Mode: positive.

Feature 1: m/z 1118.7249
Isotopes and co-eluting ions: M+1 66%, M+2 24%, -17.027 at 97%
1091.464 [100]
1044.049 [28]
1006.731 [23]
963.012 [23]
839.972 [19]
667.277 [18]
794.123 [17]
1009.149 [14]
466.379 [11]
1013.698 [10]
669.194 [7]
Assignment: Tentative composition C60H96N9O11+. This ion alone may not settle the call. Much of the strong signal is not assigned to this ion. Retention time: 41.3 min. Collision energy 35.

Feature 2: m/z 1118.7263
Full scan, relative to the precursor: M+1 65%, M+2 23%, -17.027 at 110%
1091.705 [100] C59H95N8O11+ (HCN lost)
606.604 [91]
1100.409 [79]
448.389 [73]
664.399 [48]
1082.677 [47]
445.476 [47] C32H61+
763.695 [46]
608.171 [34]
977.734 [23] C59H93N8O4+
Assignment: Tentative composition C60H96N9O11+. This ion alone may not settle the call. Estimated probability 0.69. Retention time: 41.3 min. Collision energy 35.

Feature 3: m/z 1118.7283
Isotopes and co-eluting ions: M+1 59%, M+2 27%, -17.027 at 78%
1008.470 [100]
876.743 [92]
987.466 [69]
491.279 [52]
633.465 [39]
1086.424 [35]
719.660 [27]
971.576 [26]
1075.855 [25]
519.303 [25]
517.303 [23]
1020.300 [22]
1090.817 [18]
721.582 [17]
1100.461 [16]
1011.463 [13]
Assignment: Tentative composition C60H96N9O11+. This ion alone may not settle the call. Retention time: 41.2 min. Collision energy 35.

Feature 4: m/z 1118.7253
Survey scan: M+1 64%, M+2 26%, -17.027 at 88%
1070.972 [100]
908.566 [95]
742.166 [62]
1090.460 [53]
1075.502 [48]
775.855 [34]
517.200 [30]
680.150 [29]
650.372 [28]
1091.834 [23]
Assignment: Tentative composition C60H96N9O11+. This ion alone may not settle the call. Much of the strong signal is not assigned to this ion. Retention time: 41.4 min. Collision energy 35.

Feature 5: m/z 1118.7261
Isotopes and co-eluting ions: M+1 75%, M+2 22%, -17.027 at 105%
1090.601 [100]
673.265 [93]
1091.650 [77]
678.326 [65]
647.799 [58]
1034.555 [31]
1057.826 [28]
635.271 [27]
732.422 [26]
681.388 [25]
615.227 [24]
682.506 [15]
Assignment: Tentative composition C60H96N9O11+. This ion alone may not settle the call. Much of the strong signal is not assigned to this ion. Retention time: 41.0 min. Collision energy 35.

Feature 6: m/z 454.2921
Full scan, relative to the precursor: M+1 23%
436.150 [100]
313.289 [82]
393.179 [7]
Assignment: Tentative composition C21H45NO7P+. A better scan would help confirm this. Much of the strong signal is not assigned to this ion. Retention time: 41.3 min. Collision energy 35.

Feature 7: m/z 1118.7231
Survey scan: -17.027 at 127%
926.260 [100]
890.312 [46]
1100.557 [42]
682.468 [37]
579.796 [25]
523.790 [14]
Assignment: Tentative composition C60H96N9O11+. This ion alone may not settle the call. Much of the strong signal is not assigned to this ion. Retention time: 40.9 min. Collision energy 35.

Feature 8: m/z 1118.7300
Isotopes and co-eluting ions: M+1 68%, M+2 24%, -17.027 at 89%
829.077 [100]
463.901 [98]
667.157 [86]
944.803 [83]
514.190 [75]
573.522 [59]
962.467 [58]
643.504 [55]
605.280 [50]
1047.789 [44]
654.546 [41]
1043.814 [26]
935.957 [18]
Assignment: Tentative composition C60H96N9O11+. This ion alone may not settle the call. Much of the strong signal is not assigned to this ion. Retention time: 41.5 min. Collision energy 35.

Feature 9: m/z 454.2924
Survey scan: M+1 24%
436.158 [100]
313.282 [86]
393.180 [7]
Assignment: Tentative composition C21H45NO7P+. A better scan would help confirm this. Much of the strong signal is not assigned to this ion. Retention time: 41.4 min. Collision energy 35.

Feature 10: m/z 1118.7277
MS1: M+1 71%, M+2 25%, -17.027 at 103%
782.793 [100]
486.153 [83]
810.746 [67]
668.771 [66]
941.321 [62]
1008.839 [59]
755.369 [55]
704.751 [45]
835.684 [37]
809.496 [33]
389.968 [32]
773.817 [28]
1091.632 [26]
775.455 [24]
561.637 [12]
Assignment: Tentative composition C60H96N9O11+. This ion alone may not settle the call. Much of the strong signal is not assigned to this ion. Retention time: 41.4 min. Collision energy 35.

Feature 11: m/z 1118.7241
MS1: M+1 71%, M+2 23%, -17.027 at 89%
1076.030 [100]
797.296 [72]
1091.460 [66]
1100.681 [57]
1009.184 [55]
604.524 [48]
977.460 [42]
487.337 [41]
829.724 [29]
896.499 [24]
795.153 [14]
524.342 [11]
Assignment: Tentative composition C60H96N9O11+. This ion alone may not settle the call. Much of the strong signal is not assigned to this ion. Retention time: 40.8 min. Collision energy 35.

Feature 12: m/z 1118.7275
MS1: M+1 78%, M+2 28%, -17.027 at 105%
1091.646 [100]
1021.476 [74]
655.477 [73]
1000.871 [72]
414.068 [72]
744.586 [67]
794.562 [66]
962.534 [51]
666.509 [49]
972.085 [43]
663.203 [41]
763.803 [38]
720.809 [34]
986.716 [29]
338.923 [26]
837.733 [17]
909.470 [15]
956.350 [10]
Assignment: Tentative composition C60H96N9O11+. This ion alone may not settle the call. Much of the strong signal is not assigned to this ion. Retention time: 41.2 min. Collision energy 35.

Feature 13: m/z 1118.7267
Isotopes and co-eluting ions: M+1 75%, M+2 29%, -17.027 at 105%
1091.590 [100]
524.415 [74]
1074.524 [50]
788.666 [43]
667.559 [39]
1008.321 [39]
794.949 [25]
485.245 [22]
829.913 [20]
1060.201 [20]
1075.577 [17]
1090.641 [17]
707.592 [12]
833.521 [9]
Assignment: Tentative composition C60H96N9O11+. This ion alone may not settle the call. Much of the strong signal is not assigned to this ion. Retention time: 41.0 min. Collision energy 35.

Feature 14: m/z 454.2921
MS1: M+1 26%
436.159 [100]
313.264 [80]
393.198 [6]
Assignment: Tentative composition C21H45NO7P+. Much of the strong signal is not assigned to this ion. Retention time: 41.2 min. Collision energy 35.

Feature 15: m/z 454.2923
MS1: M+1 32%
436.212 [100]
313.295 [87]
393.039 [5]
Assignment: Tentative composition C21H45NO7P+. A better scan would help confirm this. Much of the strong signal is not assigned to this ion. Retention time: 41.3 min. Collision energy 35.

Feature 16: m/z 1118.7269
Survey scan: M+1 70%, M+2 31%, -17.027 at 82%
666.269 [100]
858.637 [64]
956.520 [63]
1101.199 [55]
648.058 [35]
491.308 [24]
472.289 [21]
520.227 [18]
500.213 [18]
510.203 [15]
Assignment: Tentative composition C60H96N9O11+. This ion alone may not settle the call. Estimated probability 0.80. Retention time: 41.1 min. Collision energy 35.

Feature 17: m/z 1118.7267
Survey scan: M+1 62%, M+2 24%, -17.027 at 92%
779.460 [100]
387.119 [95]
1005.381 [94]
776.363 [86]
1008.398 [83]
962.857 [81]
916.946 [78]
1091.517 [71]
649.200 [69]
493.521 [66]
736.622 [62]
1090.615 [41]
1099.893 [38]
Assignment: Tentative composition C60H96N9O11+. This ion alone may not settle the call. Much of the strong signal is not assigned to this ion. Retention time: 41.2 min. Collision energy 35.

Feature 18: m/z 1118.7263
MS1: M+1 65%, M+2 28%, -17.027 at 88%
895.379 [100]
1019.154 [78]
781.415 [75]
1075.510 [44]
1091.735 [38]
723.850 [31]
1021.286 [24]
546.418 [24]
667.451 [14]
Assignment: Tentative composition C60H96N9O11+. This ion alone may not settle the call. Much of the strong signal is not assigned to this ion. Retention time: 41.4 min. Collision energy 35.

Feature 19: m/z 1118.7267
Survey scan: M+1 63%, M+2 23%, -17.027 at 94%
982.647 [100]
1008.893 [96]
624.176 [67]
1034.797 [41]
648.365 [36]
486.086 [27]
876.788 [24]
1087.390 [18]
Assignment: Tentative composition C60H96N9O11+. This ion alone may not settle the call. Retention time: 41.3 min. Collision energy 35.

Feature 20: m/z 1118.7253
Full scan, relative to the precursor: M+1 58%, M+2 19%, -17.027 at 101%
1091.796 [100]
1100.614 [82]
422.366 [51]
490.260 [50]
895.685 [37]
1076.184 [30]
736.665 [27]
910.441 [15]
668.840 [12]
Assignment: Tentative composition C60H96N9O11+. This ion alone may not settle the call. Much of the strong signal is not assigned to this ion. Retention time: 41.0 min. Collision energy 35.

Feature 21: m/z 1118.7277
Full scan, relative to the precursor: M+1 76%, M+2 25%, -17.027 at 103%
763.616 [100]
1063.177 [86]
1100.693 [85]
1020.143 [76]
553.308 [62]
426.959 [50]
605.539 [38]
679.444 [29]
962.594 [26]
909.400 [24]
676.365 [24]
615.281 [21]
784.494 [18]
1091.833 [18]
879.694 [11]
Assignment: Tentative composition C60H96N9O11+. This ion alone may not settle the call. Much of the strong signal is not assigned to this ion. Retention time: 41.1 min. Collision energy 35.

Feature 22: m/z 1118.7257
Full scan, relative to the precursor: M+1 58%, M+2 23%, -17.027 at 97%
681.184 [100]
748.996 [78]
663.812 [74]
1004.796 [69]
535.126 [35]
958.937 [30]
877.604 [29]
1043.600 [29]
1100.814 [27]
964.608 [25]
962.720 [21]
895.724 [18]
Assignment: Tentative composition C60H96N9O11+. This ion alone may not settle the call. Much of the strong signal is not assigned to this ion. Retention time: 41.4 min. Collision energy 35.

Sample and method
Source given for the study: Brassica oleracea var. capitata
Acquired on: LTQ-FT (Thermo Fisher Scientific)
This injection: tissue: leaf; cultivar: Teruyoshi; organism: Brassica oleracea var. capitata
Data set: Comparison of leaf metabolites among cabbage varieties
